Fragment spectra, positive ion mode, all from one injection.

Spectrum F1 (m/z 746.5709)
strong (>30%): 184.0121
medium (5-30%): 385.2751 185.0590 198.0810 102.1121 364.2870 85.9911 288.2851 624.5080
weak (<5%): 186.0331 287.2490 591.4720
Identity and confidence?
Ion formula probably C41H81NO8P+. Estimated probability 0.54. Eluted at 26.3 min.
Assigned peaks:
  624.5080: C37H71NO4P+
  591.4720: C33H68O6P+
  385.2751: C28H35N+•
  185.0590: C12H9O2+

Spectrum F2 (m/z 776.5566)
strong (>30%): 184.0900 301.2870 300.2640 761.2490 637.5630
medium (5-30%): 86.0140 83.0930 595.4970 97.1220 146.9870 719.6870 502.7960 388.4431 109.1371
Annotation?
Ion formula probably C45H79NO7P+. This scan alone may not settle the call. Eluted at 26.3 min.

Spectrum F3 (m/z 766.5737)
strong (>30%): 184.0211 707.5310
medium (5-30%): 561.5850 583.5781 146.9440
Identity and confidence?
Ion formula probably C44H81NO7P+. Much of the strong signal is not assigned to this ion. Eluted at 26.1 min.

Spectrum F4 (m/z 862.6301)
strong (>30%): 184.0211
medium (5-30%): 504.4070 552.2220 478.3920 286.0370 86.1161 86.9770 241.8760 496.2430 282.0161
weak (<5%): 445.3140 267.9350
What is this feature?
Ion formula probably C50H89NO8P+. This scan alone may not settle the call. Eluted at 26.2 min.

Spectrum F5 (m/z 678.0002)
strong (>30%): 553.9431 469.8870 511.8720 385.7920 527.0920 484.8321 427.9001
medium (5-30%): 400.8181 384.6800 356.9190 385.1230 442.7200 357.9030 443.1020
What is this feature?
Reads as inorganic or metal-containing ion. Estimated probability 0.65. Eluted at 26.0 min.

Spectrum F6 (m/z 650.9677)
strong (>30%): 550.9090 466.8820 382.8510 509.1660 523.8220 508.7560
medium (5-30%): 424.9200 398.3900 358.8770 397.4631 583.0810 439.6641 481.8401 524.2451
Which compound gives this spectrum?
Reads as inorganic or metal-containing ion. Estimated probability 0.65. Eluted at 26.6 min.

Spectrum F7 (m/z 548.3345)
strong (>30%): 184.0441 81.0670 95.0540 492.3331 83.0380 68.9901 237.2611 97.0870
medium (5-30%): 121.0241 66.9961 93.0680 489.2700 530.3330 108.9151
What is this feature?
Ion formula probably C27H51NO8P+. Eluted at 26.1 min.

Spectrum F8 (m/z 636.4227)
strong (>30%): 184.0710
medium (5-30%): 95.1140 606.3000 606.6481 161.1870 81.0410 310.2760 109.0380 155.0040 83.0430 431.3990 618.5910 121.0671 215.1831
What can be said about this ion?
Ion formula probably C32H63NO9P+. Eluted at 26.6 min.

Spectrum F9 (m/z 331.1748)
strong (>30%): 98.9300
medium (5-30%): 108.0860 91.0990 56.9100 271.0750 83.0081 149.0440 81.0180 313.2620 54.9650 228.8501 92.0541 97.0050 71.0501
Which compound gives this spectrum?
Not annotated. Eluted at 26.0 min.

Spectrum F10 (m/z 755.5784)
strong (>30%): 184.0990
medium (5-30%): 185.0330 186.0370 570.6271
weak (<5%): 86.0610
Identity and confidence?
Ion formula probably C45H80NaO7+. Another ion of the same compound would help confirm this. Much of the strong signal is not assigned to this ion. Eluted at 26.4 min.

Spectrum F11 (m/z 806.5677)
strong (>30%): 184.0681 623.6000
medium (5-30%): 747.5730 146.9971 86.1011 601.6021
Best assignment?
Ion formula probably C44H82NNaO8P+. Another ion of the same compound would help confirm this. Much of the strong signal is not assigned to this ion. Eluted at 25.9 min.

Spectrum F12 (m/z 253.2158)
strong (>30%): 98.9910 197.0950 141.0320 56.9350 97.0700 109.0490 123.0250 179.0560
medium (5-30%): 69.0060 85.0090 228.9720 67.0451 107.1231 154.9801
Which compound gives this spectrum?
No annotation. Eluted at 26.3 min.

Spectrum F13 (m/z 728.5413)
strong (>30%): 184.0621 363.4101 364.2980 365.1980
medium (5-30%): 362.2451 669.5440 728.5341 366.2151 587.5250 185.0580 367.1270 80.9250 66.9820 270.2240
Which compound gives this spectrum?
No confident match or formula. Eluted at 26.0 min.

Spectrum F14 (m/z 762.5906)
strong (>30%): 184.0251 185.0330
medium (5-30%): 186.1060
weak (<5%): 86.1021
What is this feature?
Ion formula probably C42H83NO8P+. The selected precursor is its M+2 isotope peak. Eluted at 26.1 min.

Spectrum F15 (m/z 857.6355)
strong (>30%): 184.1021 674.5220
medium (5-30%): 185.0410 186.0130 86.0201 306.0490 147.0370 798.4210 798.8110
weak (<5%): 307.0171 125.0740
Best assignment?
Ion formula probably C45H91N2NaO9P+. Another ion of the same compound would help confirm this. Estimated probability 0.54. Eluted at 26.3 min.
Assigned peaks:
  185.0410: C6H10NaO5+
  147.0370: C2H8N2NaO4+
  86.0201: CH5NNaO2+

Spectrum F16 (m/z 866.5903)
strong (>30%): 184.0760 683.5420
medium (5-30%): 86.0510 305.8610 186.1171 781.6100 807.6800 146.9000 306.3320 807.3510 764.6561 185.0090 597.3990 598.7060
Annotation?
Ion formula probably C48H85NO10P+. Eluted at 26.1 min.

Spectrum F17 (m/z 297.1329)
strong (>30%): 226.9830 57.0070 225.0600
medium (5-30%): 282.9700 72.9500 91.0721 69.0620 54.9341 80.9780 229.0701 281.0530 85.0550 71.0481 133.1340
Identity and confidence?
Losses from the precursor: C5H8 to 229.0701. Eluted at 26.2 min.

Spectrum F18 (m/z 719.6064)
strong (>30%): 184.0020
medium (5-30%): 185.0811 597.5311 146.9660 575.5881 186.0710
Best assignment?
Ranked ion formulas (unconfirmed): C40H84N2O6P+ (score 0.20, explains 63%). Eluted at 26.2 min.

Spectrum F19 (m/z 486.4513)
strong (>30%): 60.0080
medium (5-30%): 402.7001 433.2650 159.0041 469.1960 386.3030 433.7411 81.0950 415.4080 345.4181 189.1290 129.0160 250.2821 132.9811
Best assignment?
Ion formula probably C29H60NO4+. Estimated probability 0.81. Eluted at 26.6 min.
Assigned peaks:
  60.0080: CH2NO2+

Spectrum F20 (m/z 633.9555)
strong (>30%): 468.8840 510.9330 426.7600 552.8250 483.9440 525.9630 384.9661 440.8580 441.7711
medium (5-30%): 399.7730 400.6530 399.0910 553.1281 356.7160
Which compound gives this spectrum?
Reads as inorganic or metal-containing ion. Estimated probability 0.65. Eluted at 26.6 min.

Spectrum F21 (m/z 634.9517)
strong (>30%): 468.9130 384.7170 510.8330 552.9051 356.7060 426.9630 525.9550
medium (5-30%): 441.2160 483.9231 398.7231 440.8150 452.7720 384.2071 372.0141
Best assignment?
Reads as inorganic or metal-containing ion. Estimated probability 0.65. Eluted at 26.3 min.

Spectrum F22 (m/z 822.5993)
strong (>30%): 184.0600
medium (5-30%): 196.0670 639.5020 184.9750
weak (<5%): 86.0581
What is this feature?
Ion formula probably C47H85NO8P+. Eluted at 26.3 min.
Assigned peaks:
  184.0600: C8H10NO4+

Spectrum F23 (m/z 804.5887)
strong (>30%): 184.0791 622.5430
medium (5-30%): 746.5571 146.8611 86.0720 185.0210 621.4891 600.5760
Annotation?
Ion formula probably C45H84NNaO7P+. Another ion of the same compound would help confirm this. Estimated probability 0.78. Eluted at 26.2 min.

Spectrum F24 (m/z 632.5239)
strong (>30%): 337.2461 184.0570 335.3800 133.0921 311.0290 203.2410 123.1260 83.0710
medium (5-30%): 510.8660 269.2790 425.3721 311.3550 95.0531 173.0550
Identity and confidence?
No confident match or formula. Eluted at 26.3 min.

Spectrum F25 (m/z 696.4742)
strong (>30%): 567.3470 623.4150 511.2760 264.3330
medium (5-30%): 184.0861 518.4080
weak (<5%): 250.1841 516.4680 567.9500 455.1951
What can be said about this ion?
Ion formula probably C37H72KNO6P+. Another ion of the same compound would help confirm this. Eluted at 26.1 min.

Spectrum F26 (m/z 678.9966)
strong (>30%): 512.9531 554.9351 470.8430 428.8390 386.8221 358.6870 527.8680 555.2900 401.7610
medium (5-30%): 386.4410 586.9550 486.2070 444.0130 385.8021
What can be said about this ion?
Reads as inorganic or metal-containing ion. Estimated probability 0.65. Eluted at 26.2 min.

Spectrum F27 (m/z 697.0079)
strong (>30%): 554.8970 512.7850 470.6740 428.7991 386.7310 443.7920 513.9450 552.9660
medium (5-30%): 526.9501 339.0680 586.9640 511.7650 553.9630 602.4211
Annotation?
Reads as inorganic or metal-containing ion. Estimated probability 0.65. Eluted at 25.9 min.

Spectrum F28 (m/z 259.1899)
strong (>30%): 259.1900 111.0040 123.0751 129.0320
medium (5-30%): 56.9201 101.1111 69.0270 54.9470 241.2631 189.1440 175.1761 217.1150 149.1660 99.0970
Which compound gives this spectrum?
Unassigned. Eluted at 26.2 min.

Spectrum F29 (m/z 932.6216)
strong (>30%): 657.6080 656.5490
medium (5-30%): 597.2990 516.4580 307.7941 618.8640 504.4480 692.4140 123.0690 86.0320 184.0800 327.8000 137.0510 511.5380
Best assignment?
A weak lead: PI 40:4, C49H87O13P, [M+NH4]+. Estimated probability 0.57. Eluted at 26.0 min.
Assigned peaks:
  692.4140: C34H63NO11P+

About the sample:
Sample origin: Homo sapiens
MS platform: Orbitrap Eclipse
Study design: Lipidomics of NIST SRM 1950 reference plasma was used to test a capillary LC/nanoelectrospray method on an Orbitrap Tribrid instrument. MS/MS acquisition in the Orbitrap analyzer was compared with acquisition in the quadrupole linear ion trap (QLT), each in triplicate.
Run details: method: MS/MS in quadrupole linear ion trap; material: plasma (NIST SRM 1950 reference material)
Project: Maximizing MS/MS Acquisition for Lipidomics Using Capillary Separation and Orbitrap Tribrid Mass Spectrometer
Tags: lipidomics, nanoLC, tribrid instrument
Repository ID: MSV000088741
